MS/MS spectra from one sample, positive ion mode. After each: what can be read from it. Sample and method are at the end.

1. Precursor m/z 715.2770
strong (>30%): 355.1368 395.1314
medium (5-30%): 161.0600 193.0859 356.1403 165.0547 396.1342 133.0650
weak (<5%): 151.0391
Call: Tentative formulas, best first: C28H47N2O19+ (100% of fragment height). It comes off at 1.7 min.

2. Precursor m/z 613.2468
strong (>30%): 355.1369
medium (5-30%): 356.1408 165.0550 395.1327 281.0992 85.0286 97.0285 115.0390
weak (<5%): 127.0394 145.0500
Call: By mass alone: 115.0390 C5H7O3+, 85.0286 C4H5O2+. It comes off at 1.7 min.

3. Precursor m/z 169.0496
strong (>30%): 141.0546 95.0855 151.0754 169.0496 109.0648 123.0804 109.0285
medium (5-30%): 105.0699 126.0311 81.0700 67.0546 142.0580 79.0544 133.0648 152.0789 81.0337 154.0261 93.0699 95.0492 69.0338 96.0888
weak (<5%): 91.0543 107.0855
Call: Ion C8H9O4+, likely [M+H]+ of C8H8O4; structure open. It comes off at 1.7 min.
Fragment ions: 67.0546 = C5H7+ | 69.0338 = C4H5O+ | 79.0544 = C6H7+ | 81.0337 = C5H5O+ | 81.0700 = C6H9+ | 91.0543 = C7H7+ | 95.0492 = C6H7O+ | 109.0285 = C6H5O2+ | 126.0311 = C6H6O3+• | 141.0546 = C7H9O3+ | 169.0496 = precursor

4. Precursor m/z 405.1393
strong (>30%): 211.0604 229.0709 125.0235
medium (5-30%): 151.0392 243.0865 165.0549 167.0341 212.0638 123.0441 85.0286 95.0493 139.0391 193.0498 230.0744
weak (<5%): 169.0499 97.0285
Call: Tentatively Kingiside, COC(=O)C1=COC(OC2OC(CO)C(O)C(O)C2O)C2C(C)OC(=O)CC12 or a related isomer (C17H24O11, [M+H]+). Likely class: Organooxygen compounds. It comes off at 1.8 min.
Chance of each structure for C17H24O11 [M+H]+: Kingiside, COC(=O)C1=COC(OC2OC(CO)C(O)C(O)C2O)C2C(C)OC(=O)CC12 (70%) | COC(=O)C1=COC(OC2OC(CO)C(O)C(O)C2O)C(C2CO2)C1CC=O (6%) | other (24%)
Fragment ions: 85.0286 = C4H5O2+ | 95.0493 = C6H7O+ | 97.0285 = C5H5O2+ | 123.0441 = C7H7O2+ | 125.0235 = C6H5O3+ | 139.0391 = C7H7O3+ | 151.0392 = C8H7O3+ | 165.0549 = C9H9O3+ | 167.0341 = C8H7O4+ | 169.0499 = C8H9O4+ | 193.0498 = C10H9O4+ | 211.0604 = C10H11O5+ | 229.0709 = C10H13O6+ | 243.0865 = C11H15O6+

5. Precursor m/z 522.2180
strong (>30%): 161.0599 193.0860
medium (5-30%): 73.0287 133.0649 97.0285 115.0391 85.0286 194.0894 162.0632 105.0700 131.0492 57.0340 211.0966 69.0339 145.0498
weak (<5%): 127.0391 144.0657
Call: Tentatively COc1cc(C=CCO)cc(OC)c1OC1OC(CO)C(O)C(O)C1OC1OCC(O)(CO)C1O or a related isomer (C22H32O13, [M+NH4]+). It comes off at 1.8 min.
Chance of each structure for C22H32O13 [M+NH4]+: Tinosinen, COc1cc(C=CCO)cc(OC)c1OC1OC(CO)C(O)C(OC2OCC(O)(CO)C2O)C1O (28%) | COc1cc(C=CCO)cc(OC)c1OC1OC(CO)C(O)C(O)C1OC1OCC(O)(CO)C1O (19%) | COc1cc(C=CCO)cc(OC2OC(CO)C(O)C(O)C2OC2OCC(O)(CO)C2O)c1OC (5%) | COc1cc(C=CCO)cc(OC)c1OC1OCC(O)(COC2OC(CO)C(O)C(O)C2O)C1O (5%) | COc1cc(C=CCO)cc(OC)c1OC1OC(COC2OCC(O)(CO)C2O)C(O)C(O)C1O (5%) | other (38%)
Fragment ions: 57.0340 = C3H5O+ | 69.0339 = C4H5O+ | 73.0287 = C3H5O2+ | 85.0286 = C4H5O2+ | 97.0285 = C5H5O2+ | 105.0700 = C8H9+ | 115.0391 = C5H7O3+ | 127.0391 = C6H7O3+ | 131.0492 = C9H7O+ | 133.0649 = C9H9O+ | 145.0498 = C6H9O4+ | 161.0599 = C10H9O2+ | 193.0860 = C11H13O3+ | 211.0966 = C11H15O4+

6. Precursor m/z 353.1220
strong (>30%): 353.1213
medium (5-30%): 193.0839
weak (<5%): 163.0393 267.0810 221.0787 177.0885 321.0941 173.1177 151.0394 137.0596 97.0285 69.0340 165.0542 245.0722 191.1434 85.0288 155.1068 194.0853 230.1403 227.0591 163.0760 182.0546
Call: By mass alone: 173.1177 C9H17O3+, 69.0340 C4H5O+. It comes off at 1.8 min.

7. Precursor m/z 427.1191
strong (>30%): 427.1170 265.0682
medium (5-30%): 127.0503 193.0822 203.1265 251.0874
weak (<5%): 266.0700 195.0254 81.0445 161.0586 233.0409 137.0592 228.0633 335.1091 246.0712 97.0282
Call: Losses from the precursor: C6H10O5 to 265.0682, C6H8O6 to 251.0874. By mass alone: 127.0503 C5H7N2O2+, 81.0445 C4H5N2+. It comes off at 1.8 min.

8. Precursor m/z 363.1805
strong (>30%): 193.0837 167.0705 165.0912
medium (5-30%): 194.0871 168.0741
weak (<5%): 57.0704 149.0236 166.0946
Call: Ion formula probably C20H27O6+. Much of the strong signal is not assigned to this ion. It comes off at 1.8 min.

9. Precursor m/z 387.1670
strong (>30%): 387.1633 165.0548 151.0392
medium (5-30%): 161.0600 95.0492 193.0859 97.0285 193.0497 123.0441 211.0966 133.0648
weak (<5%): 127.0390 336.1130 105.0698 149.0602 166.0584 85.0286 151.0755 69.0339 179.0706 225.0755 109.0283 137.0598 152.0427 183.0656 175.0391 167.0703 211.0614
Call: Tentative formulas, best first: C18H27O9+ (93% of fragment height); C19H23N4O5+ (96% of fragment height). By mass alone: 105.0698 C8H9+, 85.0286 C4H5O2+, 69.0339 C4H5O+. It comes off at 1.8 min.

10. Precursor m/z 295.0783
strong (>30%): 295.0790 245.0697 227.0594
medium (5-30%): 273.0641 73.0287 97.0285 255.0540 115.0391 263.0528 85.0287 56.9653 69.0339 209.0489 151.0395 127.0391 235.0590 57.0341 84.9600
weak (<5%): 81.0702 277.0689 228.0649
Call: Ion C12H16NaO7+, likely [M+Na]+ of C12H16O7; structure open. It comes off at 1.8 min.

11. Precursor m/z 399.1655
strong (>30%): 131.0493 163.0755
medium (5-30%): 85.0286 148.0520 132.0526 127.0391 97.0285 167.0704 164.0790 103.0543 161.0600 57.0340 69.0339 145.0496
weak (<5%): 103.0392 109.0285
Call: Tentatively COc1cc(C=CCO)ccc1OC(CO)COC1OC(CO)C(O)C(O)C1O or a related isomer (C19H28O10, [M+H-H2O]+). It comes off at 1.8 min.
Chance of each structure for C19H28O10 [M+H-H2O]+: COc1cc(C=CCO)ccc1OC(CO)COC1OC(CO)C(O)C(O)C1O (14%) | COc1cc(C=CCOC(CO)COC2OC(CO)C(O)C(O)C2O)ccc1O (4%) | other (82%)
Fragment ions: 57.0340 = C3H5O+ | 69.0339 = C4H5O+ | 85.0286 = C4H5O2+ | 97.0285 = C5H5O2+ | 103.0392 = C4H7O3+ | 103.0543 = C8H7+ | 109.0285 = C6H5O2+ | 127.0391 = C6H7O3+ | 131.0493 = C9H7O+ | 145.0496 = C6H9O4+ | 148.0520 = C9H8O2+• | 161.0600 = C10H9O2+ | 163.0755 = C10H11O2+ | 167.0704 = C9H11O3+

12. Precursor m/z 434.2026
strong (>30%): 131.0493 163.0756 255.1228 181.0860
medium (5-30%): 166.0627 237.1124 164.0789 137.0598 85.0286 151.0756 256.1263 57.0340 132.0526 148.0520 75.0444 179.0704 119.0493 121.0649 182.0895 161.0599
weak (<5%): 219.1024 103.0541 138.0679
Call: Tentatively COc1cc(C=CCO)ccc1OC(CO)COC1OC(CO)C(O)C(O)C1O or a related isomer (C19H28O10, [M+NH4]+). It comes off at 1.8 min.
Chance of each structure for C19H28O10 [M+NH4]+: COc1cc(C=CCO)ccc1OC(CO)COC1OC(CO)C(O)C(O)C1O (28%) | COc1cc(C=CCOC(CO)COC2OC(CO)C(O)C(O)C2O)ccc1O (13%) | other (59%)
Fragment ions: 57.0340 = C3H5O+ | 75.0444 = C3H7O2+ | 85.0286 = C4H5O2+ | 103.0541 = C8H7+ | 119.0493 = C8H7O+ | 121.0649 = C8H9O+ | 131.0493 = C9H7O+ | 137.0598 = C8H9O2+ | 151.0756 = C9H11O2+ | 161.0599 = C10H9O2+ | 163.0756 = C10H11O2+ | 166.0627 = C9H10O3+• | 179.0704 = C10H11O3+ | 181.0860 = C10H13O3+ | 219.1024 = C13H15O3+ | 237.1124 = C13H17O4+ | 255.1228 = C13H19O5+

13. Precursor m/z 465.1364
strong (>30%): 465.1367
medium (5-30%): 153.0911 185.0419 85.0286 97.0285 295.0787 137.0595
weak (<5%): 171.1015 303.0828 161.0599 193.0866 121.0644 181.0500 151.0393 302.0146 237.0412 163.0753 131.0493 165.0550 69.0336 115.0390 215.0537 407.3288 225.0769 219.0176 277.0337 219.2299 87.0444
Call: Ion formula probably C20H26NaO11+. It comes off at 1.9 min.
Fragment ions: 69.0336 = C4H5O+ | 85.0286 = C4H5O2+ | 87.0444 = C4H7O2+ | 97.0285 = C5H5O2+ | 115.0390 = C5H7O3+ | 121.0644 = C8H9O+ | 131.0493 = C9H7O+ | 137.0595 = C8H9O2+ | 151.0393 = C8H7O3+ | 153.0911 = C9H13O2+ | 161.0599 = C10H9O2+ | 163.0753 = C10H11O2+ | 165.0550 = C9H9O3+ | 171.1015 = C9H15O3+ | 181.0500 = C9H9O4+ | 185.0419 = C6H10NaO5+ | 193.0866 = C11H13O3+ | 215.0537 = C7H12NaO6+ | 225.0769 = C11H13O5+ | 295.0787 = C12H16NaO7+ | 303.0828 = C14H16NaO6+ | 465.1367 = precursor

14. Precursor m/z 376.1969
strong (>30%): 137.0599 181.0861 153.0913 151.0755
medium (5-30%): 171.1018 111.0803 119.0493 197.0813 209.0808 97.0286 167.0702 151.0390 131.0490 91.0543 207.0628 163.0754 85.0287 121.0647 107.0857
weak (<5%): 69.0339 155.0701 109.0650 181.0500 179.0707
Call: Tentative formulas, best first: C17H30NO8+ (92% of fragment height). The first would be C17H26O8 as [M+NH4]+. Assuming C17H30NO8+: main product ions: 197.0813 C10H13O4+, 181.0861 C10H13O3+, 181.0500 C9H9O4+, 179.0707 C10H11O3+, 171.1018 C9H15O3+, 167.0702 C9H11O3+, 163.0754 C10H11O2+, 155.0701 C8H11O3+, 153.0913 C9H13O2+, 151.0755 C9H11O2+, 151.0390 C8H7O3+, 137.0599 C8H9O2+, 131.0490 C9H7O+, 121.0647 C8H9O+, 119.0493 C8H7O+, 111.0803 C7H11O+, 109.0650 C7H9O+, 107.0857 C8H11+, 97.0286 C5H5O2+, 91.0543 C7H7+, 85.0287 C4H5O2+, 69.0339 C4H5O+. It comes off at 1.9 min.

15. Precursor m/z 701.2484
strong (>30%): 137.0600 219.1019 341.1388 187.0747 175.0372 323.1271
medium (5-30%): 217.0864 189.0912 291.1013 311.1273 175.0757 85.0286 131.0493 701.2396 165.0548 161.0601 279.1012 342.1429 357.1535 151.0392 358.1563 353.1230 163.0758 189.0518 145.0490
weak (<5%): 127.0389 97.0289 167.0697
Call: Tentative formulas, best first: C26H46NaO20+ (100% of fragment height). By mass alone: 85.0286 C4H5O2+. It comes off at 1.9 min.

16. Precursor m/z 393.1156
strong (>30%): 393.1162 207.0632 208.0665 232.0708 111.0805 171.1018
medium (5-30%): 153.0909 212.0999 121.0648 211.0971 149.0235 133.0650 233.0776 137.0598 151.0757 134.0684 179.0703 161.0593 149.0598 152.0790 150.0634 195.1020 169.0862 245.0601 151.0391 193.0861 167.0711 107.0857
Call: Ion formula probably C17H22NaO9+. It comes off at 1.9 min.
Fragment ions: 107.0857 = C8H11+ | 111.0805 = C7H11O+ | 121.0648 = C8H9O+ | 133.0650 = C9H9O+ | 137.0598 = C8H9O2+ | 149.0235 = C8H5O3+ | 149.0598 = C9H9O2+ | 151.0391 = C8H7O3+ | 151.0757 = C9H11O2+ | 153.0909 = C9H13O2+ | 161.0593 = C10H9O2+ | 167.0711 = C9H11O3+ | 169.0862 = C9H13O3+ | 171.1018 = C9H15O3+ | 179.0703 = C10H11O3+ | 193.0861 = C11H13O3+ | 195.1020 = C11H15O3+ | 207.0632 = C9H12NaO4+ | 211.0971 = C11H15O4+ | 232.0708 = C11H13NaO4+• | 233.0776 = C11H14NaO4+ | 393.1162 = precursor

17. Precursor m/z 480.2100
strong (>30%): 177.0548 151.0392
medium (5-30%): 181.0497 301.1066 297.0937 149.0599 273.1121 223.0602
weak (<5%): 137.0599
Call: Ion C20H34NO12+, likely [M+NH4]+ of C20H30O12; structure open. It comes off at 1.9 min.
Fragment ions: 137.0599 = C8H9O2+ | 149.0599 = C9H9O2+ | 151.0392 = C8H7O3+ | 177.0548 = C10H9O3+ | 181.0497 = C9H9O4+ | 223.0602 = C11H11O5+ | 301.1066 = C17H17O5+

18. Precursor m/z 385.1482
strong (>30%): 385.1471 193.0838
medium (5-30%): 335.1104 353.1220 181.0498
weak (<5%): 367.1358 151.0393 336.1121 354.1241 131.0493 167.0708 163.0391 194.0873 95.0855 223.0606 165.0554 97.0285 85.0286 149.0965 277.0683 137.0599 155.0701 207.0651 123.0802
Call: Losses from the precursor: CH4O to 353.1220. By mass alone: 149.0965 C10H13O+, 95.0855 C7H11+, 85.0286 C4H5O2+. It comes off at 2.0 min.

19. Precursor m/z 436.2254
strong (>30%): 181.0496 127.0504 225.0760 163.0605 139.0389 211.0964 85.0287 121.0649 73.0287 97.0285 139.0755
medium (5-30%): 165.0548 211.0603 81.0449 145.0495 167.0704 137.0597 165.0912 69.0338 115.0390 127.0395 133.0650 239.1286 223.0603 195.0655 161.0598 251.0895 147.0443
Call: By mass alone: 127.0504 C5H7N2O2+, 127.0395 C6H7O3+, 115.0390 C5H7O3+, 85.0287 C4H5O2+, 81.0449 C4H5N2+, 73.0287 C3H5O2+, 69.0338 C4H5O+. It comes off at 2.0 min.

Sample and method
MS platform: Q Exactive
Study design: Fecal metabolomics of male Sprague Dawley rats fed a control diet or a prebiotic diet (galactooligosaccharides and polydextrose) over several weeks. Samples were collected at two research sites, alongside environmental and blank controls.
Material: bedding
Run type: medium control
Data set: ONR RatStudy
Keywords: Sleep Deprivation
